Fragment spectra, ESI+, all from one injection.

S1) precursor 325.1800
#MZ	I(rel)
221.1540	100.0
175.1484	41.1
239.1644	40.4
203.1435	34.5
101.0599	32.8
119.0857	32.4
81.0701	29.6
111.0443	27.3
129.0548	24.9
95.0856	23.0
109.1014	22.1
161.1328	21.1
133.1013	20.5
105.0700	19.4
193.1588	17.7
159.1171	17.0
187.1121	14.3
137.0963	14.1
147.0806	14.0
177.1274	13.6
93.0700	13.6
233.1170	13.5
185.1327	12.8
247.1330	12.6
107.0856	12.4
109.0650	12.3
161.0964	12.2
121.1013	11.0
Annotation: Ion formula probably C21H25O3+. This scan alone may not settle the call. Eluted at 8.3 min.
Assigned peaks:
  m/z 81.0701 C6H9+
  m/z 93.0700 C7H9+
  m/z 95.0856 C7H11+
  m/z 101.0599 C5H9O2+
  m/z 105.0700 C8H9+
  m/z 107.0856 C8H11+
  m/z 109.0650 C7H9O+
  m/z 109.1014 C8H13+
  m/z 111.0443 C6H7O2+
  m/z 119.0857 C9H11+
  m/z 121.1013 C9H13+
  m/z 129.0548 C6H9O3+
  m/z 133.1013 C10H13+
  m/z 137.0963 C9H13O+
  m/z 147.0806 C10H11O+
  m/z 159.1171 C12H15+
  m/z 161.0964 C11H13O+
  m/z 161.1328 C12H17+
  m/z 175.1484 C13H19+
  m/z 177.1274 C12H17O+
  m/z 185.1327 C14H17+
  m/z 187.1121 C13H15O+
  m/z 193.1588 C13H21O+
  m/z 203.1435 C14H19O+
  m/z 221.1540 C14H21O2+
  m/z 233.1170 C14H17O3+ (C7H8 lost)
  m/z 247.1330 C15H19O3+ (C6H6 lost)

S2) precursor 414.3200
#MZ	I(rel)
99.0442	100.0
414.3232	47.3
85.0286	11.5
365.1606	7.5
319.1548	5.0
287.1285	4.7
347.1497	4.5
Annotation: Ion formula probably C23H44NO5+. Eluted at 8.3 min.
Assigned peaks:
  m/z 85.0286 C4H5O2+
  m/z 99.0442 C5H7O2+
  m/z 414.3232 precursor

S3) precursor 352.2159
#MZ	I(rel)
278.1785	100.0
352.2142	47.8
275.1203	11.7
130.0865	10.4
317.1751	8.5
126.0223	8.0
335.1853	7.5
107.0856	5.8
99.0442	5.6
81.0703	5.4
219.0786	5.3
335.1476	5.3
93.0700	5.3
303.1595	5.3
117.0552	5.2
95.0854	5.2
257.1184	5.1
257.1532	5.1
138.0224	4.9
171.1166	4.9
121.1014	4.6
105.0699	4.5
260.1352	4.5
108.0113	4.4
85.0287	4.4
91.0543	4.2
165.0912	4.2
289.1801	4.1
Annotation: C16H34NO5S+; most likely C16H33NO5S as [M+H]+. No structure assigned. This scan alone may not settle the call. Eluted at 8.6 min.
Assigned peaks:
  m/z 81.0703 C6H9+
  m/z 85.0287 C4H5O2+
  m/z 91.0543 C7H7+
  m/z 93.0700 C7H9+
  m/z 95.0854 C7H11+
  m/z 99.0442 C5H7O2+
  m/z 105.0699 C8H9+
  m/z 107.0856 C8H11+
  m/z 108.0113 C2H6NO2S+
  m/z 117.0552 C5H9O3+
  m/z 121.1014 C9H13+
  m/z 126.0223 C2H8NO3S+
  m/z 130.0865 C6H12NO2+
  m/z 138.0224 C3H8NO3S+
  m/z 165.0912 C10H13O2+
  m/z 171.1166 C13H15+
  m/z 278.1785 C13H28NO3S+ (C3H6O2 lost)
  m/z 352.2142 precursor

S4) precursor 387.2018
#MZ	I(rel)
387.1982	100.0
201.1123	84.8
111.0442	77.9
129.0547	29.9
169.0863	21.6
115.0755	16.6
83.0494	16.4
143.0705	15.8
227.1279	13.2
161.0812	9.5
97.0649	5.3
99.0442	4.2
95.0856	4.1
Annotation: Ranked ion formulas (unconfirmed): C19H31O8+ 0.89. Under C19H31O8+: fragment formulas: 227.1279 C12H19O4+, 201.1123 C10H17O4+, 169.0863 C9H13O3+, 161.0812 C7H13O4+, 143.0705 C7H11O3+, 129.0547 C6H9O3+, 115.0755 C6H11O2+, 111.0442 C6H7O2+, 99.0442 C5H7O2+, 97.0649 C6H9O+, 95.0856 C7H11+, 83.0494 C5H7O+. Eluted at 8.2 min.

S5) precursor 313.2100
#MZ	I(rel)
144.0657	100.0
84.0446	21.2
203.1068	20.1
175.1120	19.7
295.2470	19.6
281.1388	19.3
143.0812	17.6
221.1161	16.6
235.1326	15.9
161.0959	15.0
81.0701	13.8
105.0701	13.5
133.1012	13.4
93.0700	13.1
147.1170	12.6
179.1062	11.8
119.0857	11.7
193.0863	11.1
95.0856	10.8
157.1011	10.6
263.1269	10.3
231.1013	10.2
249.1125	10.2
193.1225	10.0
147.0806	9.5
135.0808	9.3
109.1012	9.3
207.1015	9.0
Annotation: By mass alone: 143.0812 C6H11N2O2+, 109.1012 C8H13+, 105.0701 C8H9+, 95.0856 C7H11+, 93.0700 C7H9+, 84.0446 C4H6NO+, 81.0701 C6H9+. Eluted at 8.3 min.

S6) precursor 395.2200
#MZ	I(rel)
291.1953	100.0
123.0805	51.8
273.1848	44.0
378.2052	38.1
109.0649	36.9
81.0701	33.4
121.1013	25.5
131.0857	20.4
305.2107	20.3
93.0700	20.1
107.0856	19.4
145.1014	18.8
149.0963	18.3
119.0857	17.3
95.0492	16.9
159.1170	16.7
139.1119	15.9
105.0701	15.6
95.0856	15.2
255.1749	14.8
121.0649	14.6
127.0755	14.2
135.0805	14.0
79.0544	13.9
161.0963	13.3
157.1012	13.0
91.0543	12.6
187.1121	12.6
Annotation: By mass alone: 159.1170 C12H15+, 157.1012 C12H13+, 149.0963 C10H13O+, 145.1014 C11H13+, 139.1119 C9H15O+, 135.0805 C9H11O+, 131.0857 C10H11+, 127.0755 C7H11O2+, 123.0805 C8H11O+, 121.1013 C9H13+, 121.0649 C8H9O+, 119.0857 C9H11+, 109.0649 C7H9O+, 107.0856 C8H11+, 105.0701 C8H9+, 95.0856 C7H11+, 95.0492 C6H7O+, 93.0700 C7H9+, 91.0543 C7H7+, 81.0701 C6H9+, 79.0544 C6H7+. Eluted at 8.4 min.

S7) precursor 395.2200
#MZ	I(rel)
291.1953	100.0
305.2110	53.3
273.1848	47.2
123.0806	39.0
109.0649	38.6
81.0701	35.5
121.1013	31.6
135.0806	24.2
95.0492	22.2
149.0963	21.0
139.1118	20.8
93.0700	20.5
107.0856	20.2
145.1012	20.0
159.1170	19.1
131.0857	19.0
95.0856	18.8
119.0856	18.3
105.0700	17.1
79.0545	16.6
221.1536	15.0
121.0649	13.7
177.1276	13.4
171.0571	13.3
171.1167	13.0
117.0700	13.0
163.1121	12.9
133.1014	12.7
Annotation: By mass alone: 171.1167 C13H15+, 163.1121 C11H15O+, 159.1170 C12H15+, 149.0963 C10H13O+, 145.1012 C11H13+, 139.1118 C9H15O+, 135.0806 C9H11O+, 133.1014 C10H13+, 131.0857 C10H11+, 123.0806 C8H11O+, 121.1013 C9H13+, 121.0649 C8H9O+, 119.0856 C9H11+, 117.0700 C9H9+, 109.0649 C7H9O+, 107.0856 C8H11+, 105.0700 C8H9+, 95.0856 C7H11+, 95.0492 C6H7O+, 93.0700 C7H9+, 81.0701 C6H9+, 79.0545 C6H7+. Ranked ion formulas (unconfirmed): C23H32NaO4+ 0.10. Eluted at 8.6 min.

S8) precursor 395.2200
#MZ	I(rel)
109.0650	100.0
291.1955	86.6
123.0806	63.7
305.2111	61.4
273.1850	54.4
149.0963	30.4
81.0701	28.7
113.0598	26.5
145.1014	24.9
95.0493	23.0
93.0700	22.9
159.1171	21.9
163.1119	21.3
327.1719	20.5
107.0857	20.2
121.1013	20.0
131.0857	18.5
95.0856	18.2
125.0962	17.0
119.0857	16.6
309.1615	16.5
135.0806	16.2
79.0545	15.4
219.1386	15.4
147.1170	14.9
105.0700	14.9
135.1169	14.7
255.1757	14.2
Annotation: By mass alone: 163.1119 C11H15O+, 159.1171 C12H15+, 149.0963 C10H13O+, 147.1170 C11H15+, 145.1014 C11H13+, 135.1169 C10H15+, 135.0806 C9H11O+, 131.0857 C10H11+, 125.0962 C8H13O+, 123.0806 C8H11O+, 121.1013 C9H13+, 119.0857 C9H11+, 113.0598 C6H9O2+, 109.0650 C7H9O+, 107.0857 C8H11+, 105.0700 C8H9+, 95.0856 C7H11+, 95.0493 C6H7O+, 93.0700 C7H9+, 81.0701 C6H9+, 79.0545 C6H7+. Ranked ion formulas (unconfirmed): C23H32NaO4+ 0.10. Eluted at 8.7 min.

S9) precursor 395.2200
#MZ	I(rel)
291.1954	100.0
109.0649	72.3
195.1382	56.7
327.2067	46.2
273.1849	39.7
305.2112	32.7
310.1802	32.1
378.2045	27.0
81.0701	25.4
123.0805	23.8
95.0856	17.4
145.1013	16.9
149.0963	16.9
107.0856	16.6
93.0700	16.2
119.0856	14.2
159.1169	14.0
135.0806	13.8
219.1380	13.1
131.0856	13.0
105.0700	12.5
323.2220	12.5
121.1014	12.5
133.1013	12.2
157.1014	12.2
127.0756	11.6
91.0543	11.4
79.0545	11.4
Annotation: By mass alone: 159.1169 C12H15+, 157.1014 C12H13+, 149.0963 C10H13O+, 145.1013 C11H13+, 135.0806 C9H11O+, 133.1013 C10H13+, 131.0856 C10H11+, 127.0756 C7H11O2+, 123.0805 C8H11O+, 121.1014 C9H13+, 119.0856 C9H11+, 109.0649 C7H9O+, 107.0856 C8H11+, 105.0700 C8H9+, 95.0856 C7H11+, 93.0700 C7H9+, 91.0543 C7H7+, 81.0701 C6H9+, 79.0545 C6H7+. Eluted at 8.3 min.

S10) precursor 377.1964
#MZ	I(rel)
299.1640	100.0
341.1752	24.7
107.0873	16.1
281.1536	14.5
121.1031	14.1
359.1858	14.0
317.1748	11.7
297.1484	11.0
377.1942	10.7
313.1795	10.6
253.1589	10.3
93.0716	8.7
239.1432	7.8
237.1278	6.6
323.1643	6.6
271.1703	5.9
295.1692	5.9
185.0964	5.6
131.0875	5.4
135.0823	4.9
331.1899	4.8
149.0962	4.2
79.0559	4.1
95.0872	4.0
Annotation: C21H29O6+; most likely C21H28O6 as [M+H]+. No structure assigned. Eluted at 8.2 min.
Assigned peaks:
  m/z 149.0962 C10H13O+
  m/z 185.0964 C13H13O+
  m/z 239.1432 C17H19O+
  m/z 253.1589 C18H21O+
  m/z 271.1703 C18H23O2+
  m/z 281.1536 C19H21O2+ (C2H8O4 lost)
  m/z 295.1692 C20H23O2+ (CH6O4 lost)
  m/z 297.1484 C19H21O3+ (C2H8O3 lost)
  m/z 299.1640 C19H23O3+ (C2H6O3 lost)
  m/z 313.1795 C20H25O3+ (CH2O2 + H2O lost)
  m/z 317.1748 C19H25O4+ (C2H4O2 lost)
  m/z 323.1643 C21H23O3+ (3 H2O lost)
  m/z 331.1899 C20H27O4+ (CH2O2 lost)
  m/z 341.1752 C21H25O4+ (2 H2O lost)
  m/z 359.1858 C21H27O5+ (H2O lost)
  m/z 377.1942 precursor

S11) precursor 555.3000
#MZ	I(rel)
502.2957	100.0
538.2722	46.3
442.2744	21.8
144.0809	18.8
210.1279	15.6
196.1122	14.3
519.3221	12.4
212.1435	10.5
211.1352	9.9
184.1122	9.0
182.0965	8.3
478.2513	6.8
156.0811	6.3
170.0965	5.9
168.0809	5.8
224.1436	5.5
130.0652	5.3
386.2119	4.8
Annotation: Ion formula probably C32H44ClN2O4+. Eluted at 8.5 min.
Assigned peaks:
  m/z 130.0652 C9H8N+
  m/z 144.0809 C10H10N+
  m/z 156.0811 C11H10N+
  m/z 168.0809 C12H10N+
  m/z 170.0965 C12H12N+
  m/z 182.0965 C13H12N+
  m/z 184.1122 C13H14N+
  m/z 196.1122 C14H14N+
  m/z 210.1279 C15H16N+
  m/z 212.1435 C15H18N+
  m/z 224.1436 C16H18N+
  m/z 442.2744 C30H36NO2+
  m/z 478.2513 C30H37ClNO2+ (C2H7NO2 lost)
  m/z 502.2957 C29H43ClN2O3+•
  m/z 519.3221 C32H43N2O4+ (HCl lost)
  m/z 538.2722 C32H41ClNO4+ (NH3 lost)

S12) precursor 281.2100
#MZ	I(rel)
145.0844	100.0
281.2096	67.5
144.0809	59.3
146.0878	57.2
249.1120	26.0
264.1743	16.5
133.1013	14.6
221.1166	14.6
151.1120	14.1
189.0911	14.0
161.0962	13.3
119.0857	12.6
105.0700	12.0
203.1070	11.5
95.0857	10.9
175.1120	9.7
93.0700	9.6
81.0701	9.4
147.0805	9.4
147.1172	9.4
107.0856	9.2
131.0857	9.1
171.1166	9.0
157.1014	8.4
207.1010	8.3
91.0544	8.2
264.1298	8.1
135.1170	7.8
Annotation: By mass alone: 151.1120 C10H15O+, 147.1172 C11H15+, 135.1170 C10H15+, 133.1013 C10H13+, 119.0857 C9H11+, 107.0856 C8H11+, 105.0700 C8H9+, 95.0857 C7H11+, 93.0700 C7H9+, 91.0544 C7H7+, 81.0701 C6H9+. Eluted at 8.3 min.

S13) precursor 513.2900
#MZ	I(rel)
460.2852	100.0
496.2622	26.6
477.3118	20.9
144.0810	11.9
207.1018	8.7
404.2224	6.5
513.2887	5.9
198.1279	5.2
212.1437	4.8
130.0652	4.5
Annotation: Losses from the precursor: NH3 to 496.2622. Ranked ion formulas (unconfirmed): C28H41N4O3S+ 0.67. Under C28H41N4O3S+: fragment formulas: 496.2622 C28H38N3O3S+, 404.2224 C26H30NO3+, 212.1437 C15H18N+, 207.1018 C12H15O3+, 198.1279 C14H16N+, 144.0810 C10H10N+, 130.0652 C9H8N+. Eluted at 8.2 min.

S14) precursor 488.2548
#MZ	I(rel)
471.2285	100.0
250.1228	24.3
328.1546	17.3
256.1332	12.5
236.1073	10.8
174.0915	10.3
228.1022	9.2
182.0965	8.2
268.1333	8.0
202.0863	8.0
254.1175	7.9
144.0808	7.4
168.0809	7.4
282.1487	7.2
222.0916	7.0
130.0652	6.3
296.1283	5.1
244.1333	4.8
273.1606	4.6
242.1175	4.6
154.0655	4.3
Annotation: Ion formula probably C29H34N3O4+. Eluted at 8.4 min.
Assigned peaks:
  m/z 130.0652 C9H8N+
  m/z 144.0808 C10H10N+
  m/z 154.0655 C11H8N+
  m/z 168.0809 C12H10N+
  m/z 174.0915 C11H12NO+
  m/z 182.0965 C13H12N+
  m/z 202.0863 C12H12NO2+
  m/z 222.0916 C15H12NO+
  m/z 228.1022 C14H14NO2+
  m/z 236.1073 C16H14NO+
  m/z 242.1175 C15H16NO2+
  m/z 244.1333 C15H18NO2+
  m/z 250.1228 C17H16NO+
  m/z 254.1175 C16H16NO2+
  m/z 256.1332 C16H18NO2+
  m/z 268.1333 C17H18NO2+
  m/z 273.1606 C16H21N2O2+
  m/z 282.1487 C18H20NO2+
  m/z 296.1283 C18H18NO3+
  m/z 328.1546 C19H22NO4+
  m/z 471.2285 C29H31N2O4+ (NH3 lost)

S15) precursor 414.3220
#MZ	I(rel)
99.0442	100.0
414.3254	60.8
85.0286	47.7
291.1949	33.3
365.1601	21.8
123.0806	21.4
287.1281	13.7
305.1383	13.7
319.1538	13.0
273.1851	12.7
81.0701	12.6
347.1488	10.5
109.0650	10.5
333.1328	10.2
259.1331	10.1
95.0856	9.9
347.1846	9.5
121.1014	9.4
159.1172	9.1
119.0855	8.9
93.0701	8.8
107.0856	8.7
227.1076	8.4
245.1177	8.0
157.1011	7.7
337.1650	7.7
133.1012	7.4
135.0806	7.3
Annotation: By mass alone: 159.1172 C12H15+, 157.1011 C12H13+, 135.0806 C9H11O+, 133.1012 C10H13+, 123.0806 C8H11O+, 121.1014 C9H13+, 119.0855 C9H11+, 109.0650 C7H9O+, 107.0856 C8H11+, 99.0442 C5H7O2+, 95.0856 C7H11+, 93.0701 C7H9+, 85.0286 C4H5O2+, 81.0701 C6H9+. Ranked ion formulas (unconfirmed): C23H44NO5+ 0.16. Eluted at 8.4 min.

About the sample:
Source given for the study: environmental samples
Acquired on: Q Exactive
Sample: material: reef seawater dissolved organic matter (PPL extract); setting: coral reef, Moorea; extract: solid-phase extraction (PPL)
Project: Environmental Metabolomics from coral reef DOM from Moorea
